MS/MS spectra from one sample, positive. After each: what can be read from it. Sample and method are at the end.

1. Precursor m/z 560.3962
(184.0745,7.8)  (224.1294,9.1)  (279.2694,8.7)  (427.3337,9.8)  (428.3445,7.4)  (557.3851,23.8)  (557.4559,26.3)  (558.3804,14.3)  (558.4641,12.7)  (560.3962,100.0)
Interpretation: No annotation. It comes off at 10.9 min.

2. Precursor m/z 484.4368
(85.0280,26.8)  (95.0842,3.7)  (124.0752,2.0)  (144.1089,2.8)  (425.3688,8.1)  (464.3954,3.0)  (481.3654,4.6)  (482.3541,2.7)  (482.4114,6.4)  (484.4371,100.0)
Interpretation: Tentative composition C29H58NO4+. Likely class: Fatty Acyls. Estimated probability 0.78. It comes off at 10.9 min.
Fragment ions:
  85.0280: C4H5O2+
  95.0842: C7H11+
  124.0752: C7H10NO+
  425.3688: C26H49O4+
  484.4371: C29H58NO4+ (precursor)

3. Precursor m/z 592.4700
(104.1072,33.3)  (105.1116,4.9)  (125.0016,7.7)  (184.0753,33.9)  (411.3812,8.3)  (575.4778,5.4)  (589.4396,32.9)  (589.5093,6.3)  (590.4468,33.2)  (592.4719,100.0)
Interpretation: A weak lead: LPC O-24:1, C32H66NO6P, [M+H]+. It comes off at 10.9 min.

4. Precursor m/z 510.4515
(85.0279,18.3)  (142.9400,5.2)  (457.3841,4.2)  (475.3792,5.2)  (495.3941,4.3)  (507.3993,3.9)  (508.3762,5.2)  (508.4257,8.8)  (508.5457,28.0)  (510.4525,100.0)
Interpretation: No annotation. It comes off at 11.0 min.

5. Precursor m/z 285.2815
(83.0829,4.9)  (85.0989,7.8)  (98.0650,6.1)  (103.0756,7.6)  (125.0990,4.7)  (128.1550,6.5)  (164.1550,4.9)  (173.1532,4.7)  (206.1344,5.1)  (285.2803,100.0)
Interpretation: Tentative composition C18H37O2+. This scan alone may not settle the call. It comes off at 11.2 min.

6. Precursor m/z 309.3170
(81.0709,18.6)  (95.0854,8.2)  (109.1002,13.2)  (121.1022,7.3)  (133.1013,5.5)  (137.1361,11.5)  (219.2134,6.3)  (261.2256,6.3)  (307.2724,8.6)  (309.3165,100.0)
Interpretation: Tentative composition C21H41O+. Another ion of the same compound would help confirm this. It comes off at 11.3 min.

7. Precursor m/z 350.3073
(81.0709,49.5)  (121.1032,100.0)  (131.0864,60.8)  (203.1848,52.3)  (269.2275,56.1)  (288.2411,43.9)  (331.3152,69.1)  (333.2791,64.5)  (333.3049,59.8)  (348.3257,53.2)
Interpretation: Tentative composition C22H40NO2+. It comes off at 11.5 min.

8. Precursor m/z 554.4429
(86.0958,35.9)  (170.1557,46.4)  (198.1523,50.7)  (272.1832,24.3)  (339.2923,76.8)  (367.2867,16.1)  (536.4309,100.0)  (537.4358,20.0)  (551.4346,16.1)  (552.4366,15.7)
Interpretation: Tentative composition C32H60NO6+. Estimated probability 0.51. It comes off at 11.6 min.
Fragment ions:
  86.0958: C5H12N+
  170.1557: C10H20NO+
  198.1523: C11H20NO2+
  339.2923: C21H39O3+
  367.2867: C22H39O4+
  536.4309: C32H58NO5+

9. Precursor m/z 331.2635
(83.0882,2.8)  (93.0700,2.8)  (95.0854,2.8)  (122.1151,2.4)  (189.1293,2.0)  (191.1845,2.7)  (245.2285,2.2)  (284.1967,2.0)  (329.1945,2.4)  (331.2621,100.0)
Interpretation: Tentative composition C22H35O2+. This scan alone may not settle the call. It comes off at 11.6 min.

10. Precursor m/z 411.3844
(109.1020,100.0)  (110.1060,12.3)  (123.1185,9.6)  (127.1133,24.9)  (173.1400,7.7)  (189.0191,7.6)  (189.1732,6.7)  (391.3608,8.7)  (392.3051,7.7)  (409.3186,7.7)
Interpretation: Tentative composition C26H51O3+. Estimated probability 0.81. It comes off at 11.7 min.
Ranked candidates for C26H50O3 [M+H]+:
  0.08 4-(oxolan-2-yl)butan-2-yl octadecanoate, CCCCCCCCCCCCCCCCCC(=O)OC(C)CCC1CCCO1
  0.04 6-(oxiran-2-yl)hexyl octadecanoate, CCCCCCCCCCCCCCCCCC(=O)OCCCCCCC1CO1
  0.03 octyl (Z,12R)-12-hydroxyoctadec-9-enoate, CCCCCCCCOC(=O)CCCCCCCC=CCC(O)CCCCCC
  0.85 not listed
Fragment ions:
  109.1020: C8H13+
  123.1185: C9H15+
  127.1133: C8H15O+

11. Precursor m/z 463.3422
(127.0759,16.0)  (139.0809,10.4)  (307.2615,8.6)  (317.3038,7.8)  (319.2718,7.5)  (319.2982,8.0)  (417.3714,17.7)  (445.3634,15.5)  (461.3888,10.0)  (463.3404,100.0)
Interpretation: Unknown. It comes off at 11.8 min.

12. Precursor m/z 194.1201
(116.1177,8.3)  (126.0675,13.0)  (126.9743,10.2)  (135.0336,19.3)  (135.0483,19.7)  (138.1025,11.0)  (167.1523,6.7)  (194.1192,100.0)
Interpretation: Ion formula C11H16NO2+; adduct and structure open. This scan alone may not settle the call. It comes off at 12.0 min.

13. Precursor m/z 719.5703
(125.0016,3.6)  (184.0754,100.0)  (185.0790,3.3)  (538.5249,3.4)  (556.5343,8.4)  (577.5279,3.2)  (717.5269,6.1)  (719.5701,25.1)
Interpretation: Likely formula C39H79N2O7P ([M+H]+, ion C39H80N2O7P+). Estimated probability 0.89. It comes off at 12.0 min.
Fragment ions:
  556.5343: C34H70NO4+
  719.5701: C39H80N2O7P+ (precursor)

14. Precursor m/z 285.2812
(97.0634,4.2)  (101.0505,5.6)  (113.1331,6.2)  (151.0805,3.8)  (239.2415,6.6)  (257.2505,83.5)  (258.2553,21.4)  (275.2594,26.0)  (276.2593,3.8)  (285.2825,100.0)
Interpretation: Tentatively ethyl hexadecanoate, CCCCCCCCCCCCCCCC(=O)OCC or a related isomer (C18H36O2, [M+H]+). Estimated probability 0.70. It comes off at 12.2 min.
Ranked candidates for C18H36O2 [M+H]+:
  0.70 ethyl hexadecanoate, CCCCCCCCCCCCCCCC(=O)OCC
  0.30 not listed
Fragment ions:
  113.1331: C8H17+
  257.2505: C16H33O2+
  285.2825: C18H37O2+ (precursor)

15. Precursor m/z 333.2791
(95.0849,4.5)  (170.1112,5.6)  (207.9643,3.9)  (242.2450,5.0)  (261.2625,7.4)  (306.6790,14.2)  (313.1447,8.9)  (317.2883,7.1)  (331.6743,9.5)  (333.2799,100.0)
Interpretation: Ion formula C20H38NaO2+; adduct and structure open. Another ion of the same compound would help confirm this. It comes off at 12.2 min.

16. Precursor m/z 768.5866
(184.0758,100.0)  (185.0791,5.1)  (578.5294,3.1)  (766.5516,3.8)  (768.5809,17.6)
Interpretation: Likely the lipid PC O-36:4 (C44H82NO7P, [M+H]+). Estimated probability 0.75. It comes off at 12.3 min.

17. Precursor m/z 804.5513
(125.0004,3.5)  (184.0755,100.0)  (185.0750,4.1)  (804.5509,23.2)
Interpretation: Likely formula C46H78NO8P ([M+H]+, ion C46H79NO8P+). Estimated probability 0.89. It comes off at 12.3 min.

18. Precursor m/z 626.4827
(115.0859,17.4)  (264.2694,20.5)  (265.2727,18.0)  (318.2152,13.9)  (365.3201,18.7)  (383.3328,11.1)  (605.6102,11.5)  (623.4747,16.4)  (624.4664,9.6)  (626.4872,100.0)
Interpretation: Tentative composition C40H65O5+. The selected precursor is its M+1 isotope peak. It comes off at 12.6 min.

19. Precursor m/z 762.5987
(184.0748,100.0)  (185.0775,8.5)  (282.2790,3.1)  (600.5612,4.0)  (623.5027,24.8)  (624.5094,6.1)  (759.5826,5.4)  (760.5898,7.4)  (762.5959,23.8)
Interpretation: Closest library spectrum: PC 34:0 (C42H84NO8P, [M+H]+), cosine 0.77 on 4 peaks; too weak to name it. It comes off at 12.7 min.

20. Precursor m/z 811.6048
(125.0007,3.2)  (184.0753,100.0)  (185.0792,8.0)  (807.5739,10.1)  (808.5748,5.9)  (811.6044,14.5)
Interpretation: Likely the lipid PC 38:4 (C46H84NO8P, [M+H]+). The selected precursor is its M+1 isotope peak. Estimated probability 0.71. It comes off at 12.8 min.

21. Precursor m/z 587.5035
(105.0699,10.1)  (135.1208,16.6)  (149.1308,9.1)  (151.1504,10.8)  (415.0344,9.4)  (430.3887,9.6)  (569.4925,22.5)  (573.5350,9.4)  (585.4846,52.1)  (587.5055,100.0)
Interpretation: Tentative composition C38H67O4+. This scan alone may not settle the call. It comes off at 13.0 min.

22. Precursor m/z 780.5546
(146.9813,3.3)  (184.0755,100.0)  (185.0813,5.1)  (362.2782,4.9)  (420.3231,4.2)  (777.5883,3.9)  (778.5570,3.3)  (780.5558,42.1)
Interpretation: Likely formula C44H78NO8P ([M+H]+, ion C44H79NO8P+). This scan alone may not settle the call. Estimated probability 0.90. It comes off at 13.0 min.
Fragment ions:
  420.3231: C22H47NO4P+
  780.5558: C44H79NO8P+ (precursor)

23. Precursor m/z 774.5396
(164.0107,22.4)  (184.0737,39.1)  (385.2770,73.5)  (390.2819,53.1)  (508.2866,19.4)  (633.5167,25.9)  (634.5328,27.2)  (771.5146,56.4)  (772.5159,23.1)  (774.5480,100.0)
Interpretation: Tentative composition C45H77NO7P+. Estimated probability 0.58. It comes off at 13.5 min.
Fragment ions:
  164.0107: C4H7NO4P+
  184.0737: C5H15NO4P+
  508.2866: C27H43NO6P+
  634.5328: C39H73NO3P+
  774.5480: C45H77NO7P+ (precursor)

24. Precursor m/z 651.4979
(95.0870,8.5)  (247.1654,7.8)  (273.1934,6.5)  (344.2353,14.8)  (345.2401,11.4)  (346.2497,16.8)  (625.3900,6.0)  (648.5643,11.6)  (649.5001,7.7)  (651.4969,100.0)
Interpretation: Small ions: 95.0870 C7H11+. It comes off at 13.5 min.

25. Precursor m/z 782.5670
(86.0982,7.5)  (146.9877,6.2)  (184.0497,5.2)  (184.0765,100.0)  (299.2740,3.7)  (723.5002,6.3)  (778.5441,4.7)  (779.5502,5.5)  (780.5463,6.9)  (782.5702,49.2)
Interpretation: Tentative composition C42H82NNaO8P+. Estimated probability 0.68. It comes off at 13.6 min.
Fragment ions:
  86.0982: C5H12N+
  723.5002: C39H73NaO8P+
  782.5702: C42H82NNaO8P+ (precursor)

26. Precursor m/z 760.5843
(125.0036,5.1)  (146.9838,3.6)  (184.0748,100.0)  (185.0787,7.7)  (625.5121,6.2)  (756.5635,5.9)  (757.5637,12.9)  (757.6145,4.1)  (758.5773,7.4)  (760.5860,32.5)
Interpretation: Likely formula C42H82NO8P ([M+H]+, ion C42H83NO8P+). Estimated probability 0.91. It comes off at 13.7 min.

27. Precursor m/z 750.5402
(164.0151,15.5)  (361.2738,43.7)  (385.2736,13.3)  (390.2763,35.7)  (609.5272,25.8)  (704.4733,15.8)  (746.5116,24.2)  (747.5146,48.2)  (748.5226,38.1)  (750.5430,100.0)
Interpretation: Tentative composition C43H77NO7P+. Estimated probability 0.58. It comes off at 14.0 min.
Fragment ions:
  361.2738: C23H37O3+
  390.2763: C20H41NO4P+
  609.5272: C41H69O3+
  750.5430: C43H77NO7P+ (precursor)

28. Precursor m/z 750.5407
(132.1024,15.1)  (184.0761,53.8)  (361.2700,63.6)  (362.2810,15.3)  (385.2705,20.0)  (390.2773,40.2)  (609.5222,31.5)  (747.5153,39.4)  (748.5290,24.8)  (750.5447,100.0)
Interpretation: Tentative composition C43H77NO7P+. Estimated probability 0.83. It comes off at 14.5 min.
Fragment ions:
  132.1024: C6H14NO2+
  362.2810: C19H41NO3P+
  750.5447: C43H77NO7P+ (precursor)

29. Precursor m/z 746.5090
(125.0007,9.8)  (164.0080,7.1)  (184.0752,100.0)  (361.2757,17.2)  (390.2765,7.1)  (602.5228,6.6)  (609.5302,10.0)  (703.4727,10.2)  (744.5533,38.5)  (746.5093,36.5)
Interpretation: Tentative composition C43H73NO7P+. This scan alone may not settle the call. Estimated probability 0.65. It comes off at 14.5 min.
Fragment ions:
  125.0007: C2H6O4P+
  361.2757: C23H37O3+
  390.2765: C20H41NO4P+
  609.5302: C41H69O3+
  703.4727: C41H68O7P+
  746.5093: C43H73NO7P+ (precursor)

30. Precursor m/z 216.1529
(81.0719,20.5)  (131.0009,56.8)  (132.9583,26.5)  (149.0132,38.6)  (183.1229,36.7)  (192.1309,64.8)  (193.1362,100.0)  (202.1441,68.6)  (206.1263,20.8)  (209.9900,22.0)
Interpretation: Small ions: 81.0719 C6H9+. It comes off at 14.9 min.

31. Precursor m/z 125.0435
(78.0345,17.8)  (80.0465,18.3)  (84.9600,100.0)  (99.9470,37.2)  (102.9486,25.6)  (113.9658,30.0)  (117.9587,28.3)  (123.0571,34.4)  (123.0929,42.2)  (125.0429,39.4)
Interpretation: No annotation. It comes off at 15.0 min.

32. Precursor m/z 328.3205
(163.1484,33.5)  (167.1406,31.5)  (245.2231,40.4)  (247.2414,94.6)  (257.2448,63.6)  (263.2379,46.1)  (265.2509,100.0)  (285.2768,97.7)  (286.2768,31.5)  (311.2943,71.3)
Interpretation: Tentative composition C20H42NO2+. Estimated probability 0.68. It comes off at 15.0 min.
Fragment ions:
  163.1484: C12H19+
  247.2414: C18H31+
  265.2509: C18H33O+
  286.2768: C17H36NO2+
  311.2943: C20H39O2+

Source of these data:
Species: Mus musculus
Acquired on: maXis
Preparation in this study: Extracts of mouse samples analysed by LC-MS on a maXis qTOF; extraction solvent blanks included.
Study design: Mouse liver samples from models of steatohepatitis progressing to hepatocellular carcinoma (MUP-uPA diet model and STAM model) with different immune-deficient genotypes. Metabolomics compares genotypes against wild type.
Model: MUP-uPA
Genotype: Cd8a knockout
Title: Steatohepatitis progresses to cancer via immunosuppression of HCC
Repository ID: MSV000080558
